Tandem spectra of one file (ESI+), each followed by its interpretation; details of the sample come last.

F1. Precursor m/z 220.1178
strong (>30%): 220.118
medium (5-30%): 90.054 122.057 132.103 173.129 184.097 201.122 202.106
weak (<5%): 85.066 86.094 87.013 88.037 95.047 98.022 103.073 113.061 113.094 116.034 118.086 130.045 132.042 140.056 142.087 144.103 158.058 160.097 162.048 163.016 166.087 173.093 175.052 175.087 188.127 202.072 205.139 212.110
Tentatively pantothenic acid, CC(C)(CO)C(O)C(=O)NCCC(=O)O (C9H17NO5, [M+H]+). RT 42 s.
Candidates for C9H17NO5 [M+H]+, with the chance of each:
56% pantothenic acid, CC(C)(CO)C(O)C(=O)NCCC(=O)O
44% other
Fragment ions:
85.066 = C5H9O+ (C4H9NO4 lost)
90.054 = C3H8NO2+ (C6H10O3 lost)
113.061 = C6H9O2+ (C3H9NO3 lost)
116.034 = C4H6NO3+ (C5H12O2 lost)
118.086 = C5H12NO2+ (C4H6O3 lost)
132.103 = C6H14NO2+ (C3H4O3 lost)
140.056 = C3H10NO5+ (C6H8 lost)
142.087 = C7H12NO2+ (C2H6O3 lost)
160.097 = C7H14NO3+ (C2H4O2 lost)
166.087 = C9H12NO2+ (3 H2O lost)
184.097 = C9H14NO3+ (2 H2O lost)
202.106 = C9H16NO4+ (H2O lost)
220.118 = precursor

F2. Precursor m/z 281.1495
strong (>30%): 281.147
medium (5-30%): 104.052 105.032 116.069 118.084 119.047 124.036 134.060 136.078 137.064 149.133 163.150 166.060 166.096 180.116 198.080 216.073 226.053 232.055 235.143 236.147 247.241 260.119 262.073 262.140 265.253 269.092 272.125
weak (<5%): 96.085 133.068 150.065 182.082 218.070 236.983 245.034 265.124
Precursor loses CH2O2 to 235.143. By mass alone: 149.133 C11H17+. RT 43 s.

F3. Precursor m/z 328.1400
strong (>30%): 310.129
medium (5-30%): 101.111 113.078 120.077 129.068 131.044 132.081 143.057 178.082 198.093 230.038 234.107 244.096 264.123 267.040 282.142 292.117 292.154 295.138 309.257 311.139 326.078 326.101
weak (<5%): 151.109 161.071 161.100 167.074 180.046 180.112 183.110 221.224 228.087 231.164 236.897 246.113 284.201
Likely formula C15H21NO7 ([M+H]+, ion C15H22NO7+). RT 38 s.
Fragment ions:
132.081 = C9H10N+ (C6H12O7 lost)
228.087 = C10H14NO5+ (C5H8O2 lost)
244.096 = C14H14NO3+ (CH8O4 lost)
246.113 = C14H16NO3+ (CH6O4 lost)
264.123 = C14H18NO4+ (CH2O2 + H2O lost)
292.117 = C15H18NO5+ (2 H2O lost)
310.129 = C15H20NO6+ (H2O lost)

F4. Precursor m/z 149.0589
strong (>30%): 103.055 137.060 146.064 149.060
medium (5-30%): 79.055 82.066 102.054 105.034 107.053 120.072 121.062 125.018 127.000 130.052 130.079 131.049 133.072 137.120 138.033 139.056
Likely formula C9H8O2 ([M+H]+, ion C9H9O2+). RT 37 s.

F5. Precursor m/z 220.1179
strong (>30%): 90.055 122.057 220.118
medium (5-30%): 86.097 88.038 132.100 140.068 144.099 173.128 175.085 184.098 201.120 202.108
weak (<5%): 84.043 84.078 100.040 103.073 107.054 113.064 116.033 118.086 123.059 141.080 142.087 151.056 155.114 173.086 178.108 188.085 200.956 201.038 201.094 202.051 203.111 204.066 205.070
Likely pantothenic acid, CC(C)(CO)C(O)C(=O)NCCC(=O)O (C9H17NO5, [M+H]+). Class: Organooxygen compounds. RT 39 s.
Candidates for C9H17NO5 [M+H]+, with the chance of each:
86% pantothenic acid, CC(C)(CO)C(O)C(=O)NCCC(=O)O
14% other
Fragment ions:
86.097 = C5H12N+ (C4H6O5 lost)
88.038 = C3H6NO2+ (C6H12O3 lost)
90.055 = C3H8NO2+ (C6H10O3 lost)
184.098 = C9H14NO3+ (2 H2O lost)
202.108 = C9H16NO4+ (H2O lost)
220.118 = precursor

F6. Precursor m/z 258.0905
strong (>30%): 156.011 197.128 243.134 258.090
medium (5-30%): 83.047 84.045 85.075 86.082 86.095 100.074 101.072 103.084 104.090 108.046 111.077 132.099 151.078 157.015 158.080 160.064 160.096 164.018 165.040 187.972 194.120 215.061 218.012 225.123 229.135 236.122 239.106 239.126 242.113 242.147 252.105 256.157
Ion formula probably C10H16N3O3S+. This scan alone may not settle the call. RT 41 s.

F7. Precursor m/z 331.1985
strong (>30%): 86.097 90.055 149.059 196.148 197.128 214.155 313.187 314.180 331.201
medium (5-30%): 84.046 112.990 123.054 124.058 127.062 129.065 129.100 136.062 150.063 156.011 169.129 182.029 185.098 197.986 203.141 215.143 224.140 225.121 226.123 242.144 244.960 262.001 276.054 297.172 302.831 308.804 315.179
Likely formula C14H26N4O5 ([M+H]+, ion C14H27N4O5+). RT 43 s.
Candidates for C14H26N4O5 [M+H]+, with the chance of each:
17% Gln-Leu-Ala, CC(C)CC(NC(=O)C(N)CCC(N)=O)C(=O)NC(C)C(=O)O
7% Gln-Ile-Ala, CCC(C)C(NC(=O)C(N)CCC(N)=O)C(=O)NC(C)C(=O)O
76% other
Fragment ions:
86.097 = C5H12N+
90.055 = C3H8NO2+
123.054 = C6H7N2O+
127.062 = C4H7N4O+
129.065 = C5H9N2O2+
136.062 = C7H8N2O+•
149.059 = C9H9O2+ (C5H18N4O3 lost)
197.128 = C10H17N2O2+ (C4H10N2O3 lost)
203.141 = C12H17N3+•
214.155 = C10H20N3O2+ (C4H7NO3 lost)
215.143 = C13H17N3+•
224.140 = C11H18N3O2+ (C3H9NO3 lost)
313.187 = C14H25N4O4+ (H2O lost)
315.179 = C14H25N3O5+•
331.201 = precursor

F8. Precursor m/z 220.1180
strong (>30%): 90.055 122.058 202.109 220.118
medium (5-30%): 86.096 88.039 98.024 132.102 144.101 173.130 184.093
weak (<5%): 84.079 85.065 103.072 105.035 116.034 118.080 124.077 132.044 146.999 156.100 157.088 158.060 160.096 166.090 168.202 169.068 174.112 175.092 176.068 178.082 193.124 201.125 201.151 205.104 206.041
Likely pantothenic acid, CC(C)(CO)C(O)C(=O)NCCC(=O)O (C9H17NO5, [M+H]+). Class: Organooxygen compounds. RT 41 s.
Candidates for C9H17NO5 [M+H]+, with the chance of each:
82% pantothenic acid, CC(C)(CO)C(O)C(=O)NCCC(=O)O
18% other
Fragment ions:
85.065 = C5H9O+ (C4H9NO4 lost)
86.096 = C5H12N+ (C4H6O5 lost)
88.039 = C3H6NO2+ (C6H12O3 lost)
90.055 = C3H8NO2+ (C6H10O3 lost)
98.024 = C4H4NO2+ (C5H14O3 lost)
116.034 = C4H6NO3+ (C5H12O2 lost)
132.044 = C8H6NO+ (CH12O4 lost)
132.102 = C6H14NO2+ (C3H4O3 lost)
160.096 = C7H14NO3+ (C2H4O2 lost)
174.112 = C8H16NO3+ (CH2O2 lost)
202.109 = C9H16NO4+ (H2O lost)
220.118 = precursor

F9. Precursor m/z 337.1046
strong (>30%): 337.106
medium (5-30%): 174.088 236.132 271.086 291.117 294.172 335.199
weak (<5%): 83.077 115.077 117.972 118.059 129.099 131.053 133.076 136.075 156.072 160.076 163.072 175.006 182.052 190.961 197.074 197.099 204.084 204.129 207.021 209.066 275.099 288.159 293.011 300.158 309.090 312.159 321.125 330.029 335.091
Ion formula probably C18H18NaO5+. This ion alone may not settle the call. RT 39 s.

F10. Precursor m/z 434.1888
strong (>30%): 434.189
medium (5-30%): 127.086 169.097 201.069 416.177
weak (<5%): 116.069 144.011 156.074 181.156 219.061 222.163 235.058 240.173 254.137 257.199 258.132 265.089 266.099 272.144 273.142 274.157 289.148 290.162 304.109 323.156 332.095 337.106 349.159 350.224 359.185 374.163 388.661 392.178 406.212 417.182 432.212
Likely formula C17H31N5O4S2 ([M+H]+, ion C17H32N5O4S2+). This scan alone may not settle the call. RT 35 s.
Fragment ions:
127.086 = C6H11N2O+
144.011 = C5H6NO2S+
169.097 = C8H13N2O2+
222.163 = C9H24N3OS+
265.089 = C14H17O3S+ (C3H15N5OS lost)
266.099 = C9H20N3O2S2+ (C8H12N2O2 lost)
273.142 = C16H21N2S+ (CH11N3O4S lost)
274.157 = C12H24N3O2S+ (C5H8N2O2S lost)
323.156 = C12H27N4O2S2+ (C5H5NO2 lost)
392.178 = C15H30N5O3S2+ (C2H2O lost)
416.177 = C17H30N5O3S2+ (H2O lost)
434.189 = precursor

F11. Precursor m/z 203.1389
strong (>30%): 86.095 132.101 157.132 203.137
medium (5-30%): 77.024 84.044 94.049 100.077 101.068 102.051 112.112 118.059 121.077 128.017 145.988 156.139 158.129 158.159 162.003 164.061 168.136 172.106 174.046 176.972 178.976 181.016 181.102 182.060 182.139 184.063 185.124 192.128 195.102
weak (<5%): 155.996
By mass alone: 112.112 C7H14N+, 84.044 C4H6NO+, 77.024 C2H5O3+. RT 39 s.

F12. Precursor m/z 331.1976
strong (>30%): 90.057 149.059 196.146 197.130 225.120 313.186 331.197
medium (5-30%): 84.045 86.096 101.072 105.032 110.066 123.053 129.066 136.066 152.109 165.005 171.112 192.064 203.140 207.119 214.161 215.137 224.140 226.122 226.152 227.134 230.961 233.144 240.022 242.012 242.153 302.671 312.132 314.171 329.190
Ion formula probably C14H27N4O5+. RT 42 s.
Candidates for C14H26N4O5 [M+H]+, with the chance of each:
12% Gln-Leu-Ala, CC(C)CC(NC(=O)C(N)CCC(N)=O)C(=O)NC(C)C(=O)O
7% Ile-Gln-Ala, CCC(C)C(N)C(=O)NC(CCC(N)=O)C(=O)NC(C)C(=O)O
4% Gln-Ile-Ala, CCC(C)C(NC(=O)C(N)CCC(N)=O)C(=O)NC(C)C(=O)O
77% other
Fragment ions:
84.045 = C4H6NO+
86.096 = C5H12N+
105.032 = C5H3N3+•
129.066 = C5H9N2O2+
171.112 = C8H15N2O2+ (C6H12N2O3 lost)
203.140 = C12H17N3+•
224.140 = C11H18N3O2+ (C3H9NO3 lost)
225.120 = C6H17N4O5+ (C8H10 lost)
227.134 = C6H19N4O5+ (C8H8 lost)
313.186 = C14H25N4O4+ (H2O lost)
314.171 = C14H24N3O5+ (NH3 lost)
331.197 = precursor

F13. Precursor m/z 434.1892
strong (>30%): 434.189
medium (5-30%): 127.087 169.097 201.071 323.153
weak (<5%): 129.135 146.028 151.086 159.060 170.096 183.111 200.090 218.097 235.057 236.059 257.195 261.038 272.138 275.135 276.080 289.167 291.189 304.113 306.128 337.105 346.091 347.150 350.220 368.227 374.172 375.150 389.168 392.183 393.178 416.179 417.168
Likely formula C17H31N5O4S2 ([M+H]+, ion C17H32N5O4S2+). This scan alone may not settle the call. RT 34 s.
Fragment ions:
127.087 = C6H11N2O+
146.028 = C5H8NO2S+
151.086 = C8H11N2O+
169.097 = C8H13N2O2+
170.096 = C12H12N+
200.090 = C7H12N4O3+•
236.059 = C9H10N5OS+ (C8H22O3S lost)
275.135 = C11H23N4S2+ (C6H9NO4 lost)
276.080 = C5H18N5O4S2+ (C12H14 lost)
323.153 = C15H23N4O2S+ (C2H9NO2S lost)
337.105 = C16H21N2O2S2+ (CH11N3O2 lost)
346.091 = C13H20N3O4S2+ (C4H12N2 lost)
368.227 = C17H30N5O4+ (H2S2 lost)
375.150 = C15H27N4O3S2+ (C2H5NO lost)
389.168 = C16H29N4O3S2+ (CH3NO lost)
416.179 = C17H30N5O3S2+ (H2O lost)
434.189 = precursor

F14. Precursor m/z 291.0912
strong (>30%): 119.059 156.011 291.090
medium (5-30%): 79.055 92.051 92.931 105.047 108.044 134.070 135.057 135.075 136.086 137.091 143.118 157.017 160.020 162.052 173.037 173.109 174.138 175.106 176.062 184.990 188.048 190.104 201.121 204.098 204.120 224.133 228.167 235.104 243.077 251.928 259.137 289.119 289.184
By mass alone: 134.070 C7H8N3+. RT 39 s.

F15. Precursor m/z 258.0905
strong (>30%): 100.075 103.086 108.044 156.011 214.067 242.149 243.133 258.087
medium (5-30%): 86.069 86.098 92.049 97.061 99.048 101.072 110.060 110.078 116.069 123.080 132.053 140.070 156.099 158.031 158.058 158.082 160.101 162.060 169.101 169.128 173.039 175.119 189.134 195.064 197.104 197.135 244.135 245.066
By mass alone: 103.086 C4H11N2O+, 101.072 C4H9N2O+, 92.049 C6H6N+. Tentative formulas, best first: C10H16N3O3S+ 0.18. RT 39 s.

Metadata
Organism or sample type: Homo sapiens
MS platform: impact
Preparation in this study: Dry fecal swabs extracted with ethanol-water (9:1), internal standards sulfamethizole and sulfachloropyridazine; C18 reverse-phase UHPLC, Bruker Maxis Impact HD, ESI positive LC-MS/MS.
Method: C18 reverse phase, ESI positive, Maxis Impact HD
Extract: ethanol-water (9:1)
Clinical group: healthy
Material: feces
Time: day 2
Dataset: Malawi Legume Study
